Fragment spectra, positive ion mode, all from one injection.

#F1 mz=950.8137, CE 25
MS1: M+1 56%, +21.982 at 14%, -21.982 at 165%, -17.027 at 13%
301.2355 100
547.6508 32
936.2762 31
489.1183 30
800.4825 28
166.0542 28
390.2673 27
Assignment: Best ion formula, uncertain: C61H108NO6+. This scan alone may not settle the call. Eluted at 32 s.

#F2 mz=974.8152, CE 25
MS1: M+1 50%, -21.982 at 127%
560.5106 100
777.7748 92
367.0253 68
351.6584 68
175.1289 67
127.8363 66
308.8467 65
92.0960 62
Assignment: Best ion formula, uncertain: C63H108NO6+. Much of the strong signal is not assigned to this ion. Eluted at 27 s.

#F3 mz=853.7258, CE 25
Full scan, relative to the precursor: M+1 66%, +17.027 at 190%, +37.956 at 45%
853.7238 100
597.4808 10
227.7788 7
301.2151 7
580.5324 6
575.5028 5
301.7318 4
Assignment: Best ion formula, uncertain: C53H98NaO6+. This ion alone may not settle the call. Eluted at 8 s.

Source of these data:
Mass spectrometer: Thermo Q Exactive Plus Orbitrap
Run type: pooled QC
Method: positive mode, reversed phase C18
Sample: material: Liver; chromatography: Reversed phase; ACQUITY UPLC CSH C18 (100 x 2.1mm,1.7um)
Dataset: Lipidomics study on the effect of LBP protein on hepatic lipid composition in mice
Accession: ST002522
